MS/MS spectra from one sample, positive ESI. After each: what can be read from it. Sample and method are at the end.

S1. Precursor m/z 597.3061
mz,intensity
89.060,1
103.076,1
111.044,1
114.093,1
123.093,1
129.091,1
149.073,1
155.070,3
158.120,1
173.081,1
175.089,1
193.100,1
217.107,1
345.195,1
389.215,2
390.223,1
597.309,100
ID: Low-mass fragments fit 114.093 C6H12NO+, 89.060 C4H9O2+. No formula scored well. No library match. RT 299 s.

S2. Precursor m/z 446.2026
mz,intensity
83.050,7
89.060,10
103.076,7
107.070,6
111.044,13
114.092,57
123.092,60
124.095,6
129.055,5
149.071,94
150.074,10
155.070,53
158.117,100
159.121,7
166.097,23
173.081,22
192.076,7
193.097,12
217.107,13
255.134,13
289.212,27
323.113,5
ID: Ion formula probably C21H28N5O6+. This scan alone may not settle the call. Confidence 0.69. RT 187 s.
Assigned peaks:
  83.050 = C5H7O+
  103.076 = C5H11O2+
  107.070 = C4H11O3+
  111.044 = C6H7O2+
  114.092 = C6H12NO+
  123.092 = C7H11N2+
  129.055 = C6H9O3+
  149.071 = C8H9N2O+
  158.117 = C8H16NO2+
  166.097 = C8H12N3O+
  192.076 = C9H10N3O2+
  193.097 = C10H13N2O2+
  217.107 = C10H17O5+
  255.134 = C12H19N2O4+

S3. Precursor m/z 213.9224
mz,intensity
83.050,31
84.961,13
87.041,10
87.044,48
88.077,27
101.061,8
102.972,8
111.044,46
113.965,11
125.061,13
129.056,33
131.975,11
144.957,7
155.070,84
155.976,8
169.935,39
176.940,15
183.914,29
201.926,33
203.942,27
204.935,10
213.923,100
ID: Likely iron adduct ion: FeC5H3N2O2Cl+. Confidence 0.87. RT 693 s.

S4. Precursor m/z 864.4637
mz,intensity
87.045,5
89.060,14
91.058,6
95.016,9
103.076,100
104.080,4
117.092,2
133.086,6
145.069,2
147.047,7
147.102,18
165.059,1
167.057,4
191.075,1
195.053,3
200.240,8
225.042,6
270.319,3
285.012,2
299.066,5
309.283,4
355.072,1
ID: Low-mass fragments fit 89.060 C4H9O2+, 87.045 C4H7O2+. No formula scored well. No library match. RT 619 s.

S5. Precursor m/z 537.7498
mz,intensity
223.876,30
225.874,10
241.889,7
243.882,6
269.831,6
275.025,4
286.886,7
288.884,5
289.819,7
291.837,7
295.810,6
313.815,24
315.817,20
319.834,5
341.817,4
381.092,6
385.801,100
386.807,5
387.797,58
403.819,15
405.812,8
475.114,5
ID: Reads as inorganic or metal-containing ion. Confidence 0.80. RT 657 s.

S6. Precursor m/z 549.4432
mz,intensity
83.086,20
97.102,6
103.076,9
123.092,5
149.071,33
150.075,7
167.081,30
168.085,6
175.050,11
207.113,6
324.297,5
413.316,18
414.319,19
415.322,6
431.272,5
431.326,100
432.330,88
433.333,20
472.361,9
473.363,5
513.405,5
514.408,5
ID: Low-mass fragments fit 97.102 C7H13+, 83.086 C6H11+. No formula scored well. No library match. RT 503 s.

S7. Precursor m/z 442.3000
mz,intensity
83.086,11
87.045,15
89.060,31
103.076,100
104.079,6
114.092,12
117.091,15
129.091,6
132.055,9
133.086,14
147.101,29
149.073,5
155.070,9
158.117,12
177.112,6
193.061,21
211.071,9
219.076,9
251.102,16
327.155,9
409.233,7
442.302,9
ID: Ion C20H44NO9+, likely [M+NH4]+ of C20H40O9; structure open. Confidence 0.89. RT 237 s.
Assigned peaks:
  83.086 = C6H11+
  87.045 = C4H7O2+
  89.060 = C4H9O2+
  103.076 = C5H11O2+
  117.091 = C6H13O2+
  129.091 = C7H13O2+
  133.086 = C6H13O3+
  147.101 = C7H15O3+
  158.117 = C8H16NO2+
  177.112 = C8H17O4+
  442.302 = C20H44NO9+ (precursor)
Possible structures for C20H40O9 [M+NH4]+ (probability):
  C=CCOCCOCCOCCOCCOCCOCCOCCOCCOC (0.44)
  COCCOCCOCCOCCOCCOCCOCCC(=O)OC(C)(C)C (0.04)
  C=C(C)OCCOCCOCCOCCOCCOCCOCCOCCOC (in silico) (0.03)
  other (0.49)

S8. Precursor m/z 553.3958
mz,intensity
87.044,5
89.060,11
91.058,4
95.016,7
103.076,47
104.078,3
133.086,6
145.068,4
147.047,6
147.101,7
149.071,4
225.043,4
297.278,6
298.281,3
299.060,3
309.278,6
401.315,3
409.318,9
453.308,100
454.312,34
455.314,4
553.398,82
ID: Ion formula probably C32H54N2NaO4+. Another ion of the same compound would help confirm this. Confidence 0.77. RT 507 s.
Assigned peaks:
  87.044 = C4H7O2+
  103.076 = C5H11O2+
  147.101 = C7H15O3+
  149.071 = C8H9N2O+
  297.278 = C19H37O2+
  453.308 = C26H42N2NaO3+
  553.398 = C32H54N2NaO4+ (precursor)

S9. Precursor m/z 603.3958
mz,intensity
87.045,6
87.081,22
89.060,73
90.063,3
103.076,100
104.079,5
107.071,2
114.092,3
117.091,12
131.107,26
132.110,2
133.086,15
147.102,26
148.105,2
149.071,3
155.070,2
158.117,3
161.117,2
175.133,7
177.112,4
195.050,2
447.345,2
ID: Ion formula probably C28H59O13+. Class: Organooxygen compounds. Confidence 0.79. RT 226 s.
Assigned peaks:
  87.045 = C4H7O2+
  87.081 = C5H11O+
  89.060 = C4H9O2+
  103.076 = C5H11O2+
  117.091 = C6H13O2+
  131.107 = C7H15O2+
  133.086 = C6H13O3+
  147.102 = C7H15O3+
  175.133 = C9H19O3+
  177.112 = C8H17O4+

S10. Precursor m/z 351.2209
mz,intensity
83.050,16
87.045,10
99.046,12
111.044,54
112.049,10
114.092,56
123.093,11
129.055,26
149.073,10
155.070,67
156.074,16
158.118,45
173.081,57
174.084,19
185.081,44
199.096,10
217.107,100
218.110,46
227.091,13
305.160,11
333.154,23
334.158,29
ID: Low-mass fragments fit 87.045 C4H7O2+. No formula scored well. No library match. RT 183 s.

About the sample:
Species: Homo sapiens
MS platform: Q Exactive
Study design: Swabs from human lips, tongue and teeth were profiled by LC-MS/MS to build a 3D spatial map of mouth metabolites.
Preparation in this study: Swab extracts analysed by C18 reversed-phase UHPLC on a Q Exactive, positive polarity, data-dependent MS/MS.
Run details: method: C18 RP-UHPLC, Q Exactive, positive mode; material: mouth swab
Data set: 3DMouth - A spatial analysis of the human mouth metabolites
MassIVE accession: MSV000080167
